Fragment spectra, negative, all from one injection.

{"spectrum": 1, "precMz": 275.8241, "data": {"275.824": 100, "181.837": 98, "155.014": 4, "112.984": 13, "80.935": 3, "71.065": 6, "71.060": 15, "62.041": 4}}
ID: Likely inorganic or metal-containing ion. It comes off at 34.8 min. CE 21.5.

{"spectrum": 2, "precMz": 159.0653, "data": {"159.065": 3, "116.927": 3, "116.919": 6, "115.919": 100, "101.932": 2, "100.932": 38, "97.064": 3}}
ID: Likely inorganic or metal-containing ion. The spectrum may be mixed. It comes off at 34.8 min. CE 21.5.

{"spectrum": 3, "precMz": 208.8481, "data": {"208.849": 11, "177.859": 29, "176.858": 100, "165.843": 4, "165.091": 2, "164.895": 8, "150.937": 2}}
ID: Likely inorganic or metal-containing ion. It comes off at 34.8 min. CE 21.5.

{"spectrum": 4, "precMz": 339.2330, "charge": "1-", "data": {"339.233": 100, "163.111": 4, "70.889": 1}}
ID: Composition C23H31O2-; not identified further. A better scan would help confirm this. It comes off at 34.8 min. CE 21.5.

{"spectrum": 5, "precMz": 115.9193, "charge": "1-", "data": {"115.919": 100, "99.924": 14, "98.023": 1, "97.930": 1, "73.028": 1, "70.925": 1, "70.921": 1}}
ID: Likely inorganic or metal-containing ion. A better scan would help confirm this. It comes off at 34.8 min. CE 21.5.

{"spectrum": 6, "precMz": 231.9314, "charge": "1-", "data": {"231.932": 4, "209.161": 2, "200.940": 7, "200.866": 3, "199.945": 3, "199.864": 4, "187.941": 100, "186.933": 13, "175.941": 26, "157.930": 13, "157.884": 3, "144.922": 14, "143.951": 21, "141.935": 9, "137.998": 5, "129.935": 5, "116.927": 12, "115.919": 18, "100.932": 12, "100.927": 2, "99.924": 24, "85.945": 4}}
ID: Likely inorganic or metal-containing ion. It comes off at 34.8 min. CE 21.5.

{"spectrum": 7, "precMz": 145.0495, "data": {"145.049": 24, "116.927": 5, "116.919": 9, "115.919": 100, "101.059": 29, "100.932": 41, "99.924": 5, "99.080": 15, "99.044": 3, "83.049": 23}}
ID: Likely inorganic or metal-containing ion. A better scan would help confirm this. The spectrum may be mixed. It comes off at 34.8 min. CE 21.5.

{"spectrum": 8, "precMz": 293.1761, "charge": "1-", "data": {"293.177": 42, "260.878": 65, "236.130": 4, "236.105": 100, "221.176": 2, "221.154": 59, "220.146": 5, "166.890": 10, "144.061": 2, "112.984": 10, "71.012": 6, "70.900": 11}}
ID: Ion C17H25O4-, likely [M-H]- of C17H26O4; structure open. A better scan would help confirm this. It comes off at 34.8 min. CE 21.5.
Peak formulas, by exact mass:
  221.154: C14H21O2- loss of C3H4O2
  236.105: C13H16O4-•
  293.177: precursor

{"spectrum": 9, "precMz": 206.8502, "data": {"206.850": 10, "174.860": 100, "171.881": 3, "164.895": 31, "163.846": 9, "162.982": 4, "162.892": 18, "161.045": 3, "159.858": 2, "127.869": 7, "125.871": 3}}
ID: Likely inorganic or metal-containing ion. The spectrum may be mixed. It comes off at 34.8 min. CE 21.5.

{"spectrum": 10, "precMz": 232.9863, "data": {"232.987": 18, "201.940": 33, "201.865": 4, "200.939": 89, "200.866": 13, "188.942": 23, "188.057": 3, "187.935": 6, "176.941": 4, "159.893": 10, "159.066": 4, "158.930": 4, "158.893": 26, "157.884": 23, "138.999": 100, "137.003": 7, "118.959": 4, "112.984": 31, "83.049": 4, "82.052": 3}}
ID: Likely inorganic or metal-containing ion. The spectrum may be mixed. It comes off at 34.8 min. CE 21.5.

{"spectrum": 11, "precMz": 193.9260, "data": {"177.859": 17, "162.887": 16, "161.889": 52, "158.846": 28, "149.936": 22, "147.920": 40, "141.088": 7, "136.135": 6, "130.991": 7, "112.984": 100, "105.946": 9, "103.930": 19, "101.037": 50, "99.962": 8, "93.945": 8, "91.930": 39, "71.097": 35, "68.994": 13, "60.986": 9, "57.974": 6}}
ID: Likely inorganic or metal-containing ion. The spectrum may be mixed. It comes off at 34.8 min. CE 21.5.

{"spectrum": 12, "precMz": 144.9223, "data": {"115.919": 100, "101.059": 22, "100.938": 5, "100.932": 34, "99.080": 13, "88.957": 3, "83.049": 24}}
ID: Likely inorganic or metal-containing ion. It comes off at 34.8 min. CE 21.5.

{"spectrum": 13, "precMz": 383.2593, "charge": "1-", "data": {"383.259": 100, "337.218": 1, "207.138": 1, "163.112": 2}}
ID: Ion C25H35O3-, likely [M-H]- of C25H36O3; structure open. It comes off at 34.8 min. CE 21.5.

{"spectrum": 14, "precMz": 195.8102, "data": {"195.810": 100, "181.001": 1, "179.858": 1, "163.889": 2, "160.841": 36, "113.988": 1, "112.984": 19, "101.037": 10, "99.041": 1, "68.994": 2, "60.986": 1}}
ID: Likely inorganic or metal-containing ion. It comes off at 34.8 min. CE 21.5.

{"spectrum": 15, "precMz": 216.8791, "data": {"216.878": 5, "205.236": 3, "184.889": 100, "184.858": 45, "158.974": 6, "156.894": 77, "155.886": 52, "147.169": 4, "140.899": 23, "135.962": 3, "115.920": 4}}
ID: Likely inorganic or metal-containing ion. It comes off at 34.9 min. CE 21.5.

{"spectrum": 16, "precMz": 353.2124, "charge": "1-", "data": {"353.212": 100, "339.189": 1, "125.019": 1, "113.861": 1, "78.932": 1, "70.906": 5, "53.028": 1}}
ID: Tentative composition C23H29O3-. A better scan would help confirm this. It comes off at 34.9 min. CE 21.5.

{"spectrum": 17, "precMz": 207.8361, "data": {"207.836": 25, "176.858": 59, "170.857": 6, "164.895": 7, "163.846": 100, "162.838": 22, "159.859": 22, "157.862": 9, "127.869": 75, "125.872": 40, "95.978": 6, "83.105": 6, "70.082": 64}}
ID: Likely inorganic or metal-containing ion. The spectrum may be mixed. It comes off at 34.9 min. CE 21.5.

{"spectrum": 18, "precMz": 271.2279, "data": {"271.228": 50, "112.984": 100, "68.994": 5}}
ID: Tentative composition C16H31O3-. Some main peaks are unassigned, so the spectrum may be mixed. The spectrum may be mixed. It comes off at 34.9 min. CE 21.5.

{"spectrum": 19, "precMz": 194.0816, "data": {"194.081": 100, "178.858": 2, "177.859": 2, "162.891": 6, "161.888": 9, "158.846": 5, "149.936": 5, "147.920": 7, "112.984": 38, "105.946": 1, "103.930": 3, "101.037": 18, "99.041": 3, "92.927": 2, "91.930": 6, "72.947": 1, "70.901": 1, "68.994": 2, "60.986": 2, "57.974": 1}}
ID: Likely inorganic or metal-containing ion. A better scan would help confirm this. It comes off at 34.9 min. CE 21.5.

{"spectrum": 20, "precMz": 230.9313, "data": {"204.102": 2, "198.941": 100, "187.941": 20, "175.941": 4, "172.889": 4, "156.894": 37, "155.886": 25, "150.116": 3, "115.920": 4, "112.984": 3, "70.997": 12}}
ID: Likely inorganic or metal-containing ion. It comes off at 34.9 min. CE 21.5.

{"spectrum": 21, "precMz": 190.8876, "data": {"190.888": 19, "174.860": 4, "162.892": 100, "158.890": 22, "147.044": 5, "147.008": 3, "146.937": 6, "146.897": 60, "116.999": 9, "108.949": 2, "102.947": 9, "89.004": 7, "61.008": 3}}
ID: Likely inorganic or metal-containing ion. It comes off at 34.9 min. CE 21.5.

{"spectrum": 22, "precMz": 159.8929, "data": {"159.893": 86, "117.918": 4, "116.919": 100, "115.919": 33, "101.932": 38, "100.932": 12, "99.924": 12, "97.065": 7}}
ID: Likely inorganic or metal-containing ion. The spectrum may be mixed. It comes off at 34.9 min. CE 21.5.

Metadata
Source: Solanum lycopersicum
MS platform: Thermo Q Exactive Plus Orbitrap
Strain: Moneymaker
Treatment: hypoxia (48 h waterlogging)
Extract: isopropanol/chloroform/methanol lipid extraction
Material: roots
Method: C30 reversed phase, negative mode
Run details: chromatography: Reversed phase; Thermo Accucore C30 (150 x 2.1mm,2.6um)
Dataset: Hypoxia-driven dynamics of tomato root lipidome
